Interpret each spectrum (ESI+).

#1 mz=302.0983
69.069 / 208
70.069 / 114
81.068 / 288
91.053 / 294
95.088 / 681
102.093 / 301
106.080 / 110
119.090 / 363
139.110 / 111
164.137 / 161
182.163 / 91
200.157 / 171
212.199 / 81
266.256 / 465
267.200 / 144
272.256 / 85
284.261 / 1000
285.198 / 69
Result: Best ion formula, uncertain: C11H16N3O7+. Another ion of the same compound would help confirm this. tR 3.7 min.

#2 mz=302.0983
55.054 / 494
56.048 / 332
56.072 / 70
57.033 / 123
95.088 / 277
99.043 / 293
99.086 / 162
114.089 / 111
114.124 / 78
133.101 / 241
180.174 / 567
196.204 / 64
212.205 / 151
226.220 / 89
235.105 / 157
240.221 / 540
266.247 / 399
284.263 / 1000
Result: Best ion formula, uncertain: C11H16N3O7+. Another ion of the same compound would help confirm this. tR 3.8 min.

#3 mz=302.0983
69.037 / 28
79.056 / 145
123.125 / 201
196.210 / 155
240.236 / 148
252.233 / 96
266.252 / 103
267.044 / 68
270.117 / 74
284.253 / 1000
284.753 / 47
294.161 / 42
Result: Best ion formula, uncertain: C11H16N3O7+. Another ion of the same compound would help confirm this. Some main peaks are unassigned, so the spectrum may be mixed. tR 3.8 min.

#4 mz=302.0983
43.019 / 551 <C2H3O+>
57.034 / 433 <C3H5O+>
71.083 / 55
81.071 / 288 <C6H9+>
84.055 / 278 <C3H6N3+>
84.092 / 52
113.097 / 214 <C7H13O+>
127.030 / 505
128.078 / 63
161.128 / 550
166.074 / 333
266.245 / 392
284.261 / 1000
Result: Best ion formula, uncertain: C11H16N3O7+. Another ion of the same compound would help confirm this. Confidence 0.73. tR 3.9 min.

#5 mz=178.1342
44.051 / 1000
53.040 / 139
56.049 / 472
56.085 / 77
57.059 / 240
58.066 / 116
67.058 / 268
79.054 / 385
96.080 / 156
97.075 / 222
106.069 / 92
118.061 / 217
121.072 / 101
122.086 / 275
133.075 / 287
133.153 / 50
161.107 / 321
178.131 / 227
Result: Ion formula C10H16N3+; adduct and structure open. This scan alone may not settle the call. tR 4.6 min.

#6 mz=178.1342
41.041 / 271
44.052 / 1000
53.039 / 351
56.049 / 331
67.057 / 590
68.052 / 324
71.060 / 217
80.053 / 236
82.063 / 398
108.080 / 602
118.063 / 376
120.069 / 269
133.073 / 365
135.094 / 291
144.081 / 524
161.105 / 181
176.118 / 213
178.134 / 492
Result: Ion formula C10H16N3+; adduct and structure open. This scan alone may not settle the call. Some main peaks are unassigned, so the spectrum may be mixed. tR 4.6 min.

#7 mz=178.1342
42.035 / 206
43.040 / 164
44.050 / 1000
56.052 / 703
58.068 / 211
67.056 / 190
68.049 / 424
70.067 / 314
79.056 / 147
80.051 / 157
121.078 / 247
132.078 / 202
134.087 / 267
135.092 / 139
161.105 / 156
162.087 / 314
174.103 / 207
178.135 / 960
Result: Ion formula C10H16N3+; adduct and structure open. This scan alone may not settle the call. Some main peaks are unassigned, so the spectrum may be mixed. tR 4.6 min.

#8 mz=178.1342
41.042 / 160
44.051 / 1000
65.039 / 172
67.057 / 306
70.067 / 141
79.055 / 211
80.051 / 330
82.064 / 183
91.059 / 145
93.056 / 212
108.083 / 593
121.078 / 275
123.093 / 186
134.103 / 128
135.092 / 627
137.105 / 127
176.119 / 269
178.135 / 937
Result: Ion formula C10H16N3+; adduct and structure open. This scan alone may not settle the call. Some main peaks are unassigned, so the spectrum may be mixed. tR 4.7 min.

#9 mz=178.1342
41.040 / 105 <C3H5+>
44.051 / 1000 <C2H6N+>
56.053 / 307
67.056 / 248
70.066 / 159 <C4H8N+>
81.057 / 136
97.076 / 162 <C5H9N2+ (loss of C5H7N)>
108.081 / 411 <C7H10N+ (loss of C3H6N2)>
109.089 / 145
121.078 / 140
123.096 / 138
134.085 / 119
135.094 / 571
137.109 / 199
138.117 / 141
159.089 / 122
176.118 / 137
178.135 / 681 <precursor>
Result: Likely formula C10H15N3 ([M+H]+, ion C10H16N3+). Confidence 0.89. tR 4.7 min.

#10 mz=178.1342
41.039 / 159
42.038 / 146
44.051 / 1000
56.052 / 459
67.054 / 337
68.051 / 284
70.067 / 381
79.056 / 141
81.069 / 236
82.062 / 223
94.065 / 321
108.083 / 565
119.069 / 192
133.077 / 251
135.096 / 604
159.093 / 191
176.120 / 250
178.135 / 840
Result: Likely formula C10H15N3 ([M+H]+, ion C10H16N3+). tR 4.8 min.

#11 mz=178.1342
41.039 / 203 <C3H5+>
43.057 / 139
44.051 / 1000 <C2H6N+>
56.048 / 185 <C3H6N+>
65.037 / 124
67.054 / 159 <C5H7+>
70.064 / 168 <C4H8N+>
80.052 / 337
94.066 / 228 <C6H8N+ (loss of C4H8N2)>
97.075 / 123 <C5H9N2+ (loss of C5H7N)>
106.062 / 151
107.072 / 322
108.084 / 475
110.080 / 139
134.092 / 197
135.093 / 418 <C8H11N2+ (loss of C2H5N)>
176.128 / 140
178.136 / 903 <precursor>
Result: Likely formula C10H15N3 ([M+H]+, ion C10H16N3+). This scan alone may not settle the call. Confidence 0.87. tR 4.8 min.

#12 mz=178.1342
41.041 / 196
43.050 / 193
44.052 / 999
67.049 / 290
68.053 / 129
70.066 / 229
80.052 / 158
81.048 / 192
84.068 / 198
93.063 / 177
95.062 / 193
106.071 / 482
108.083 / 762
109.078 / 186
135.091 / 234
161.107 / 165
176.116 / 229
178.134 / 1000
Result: Best ion formula, uncertain: C10H16N3+. Some main peaks are unassigned, so the spectrum may be mixed. tR 4.8 min.

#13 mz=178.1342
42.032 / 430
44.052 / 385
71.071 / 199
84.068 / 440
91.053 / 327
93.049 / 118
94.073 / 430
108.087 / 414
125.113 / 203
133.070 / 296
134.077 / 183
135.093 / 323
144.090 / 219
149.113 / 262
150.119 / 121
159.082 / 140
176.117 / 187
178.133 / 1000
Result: Ion formula C10H16N3+; adduct and structure open. This scan alone may not settle the call. Some main peaks are unassigned, so the spectrum may be mixed. tR 4.9 min.

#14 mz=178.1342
68.047 / 391
77.038 / 299 <C6H5+>
108.082 / 1000 <C7H10N+ (loss of C3H6N2)>
109.069 / 213
118.068 / 171
125.106 / 329 <C7H13N2+ (loss of C3H3N)>
134.088 / 251
137.107 / 221 <C8H13N2+ (loss of C2H3N)>
144.081 / 118
145.083 / 191
176.122 / 209
176.166 / 64
Result: Likely formula C10H15N3 ([M+H]+, ion C10H16N3+). This scan alone may not settle the call. Confidence 0.88. tR 4.9 min.

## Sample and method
Source: Colostethus imbricolus
Mass spectrometer: 6520 Quadrupole Time-of-Flight LC/MS
Study design: Skin extracts of the poison frog Colostethus imbricolus were analysed by LC-QTOF on an SB-CN column to test for tetrodotoxin (TTX) and its analogues, using a TTX standard as reference. Runs cover pooled skins, arm and leg sections of one frog, and TTX standards with two gradient methods.
Run details: material: skin (arms)
Project: Colostethus imbricolus - SBCN column
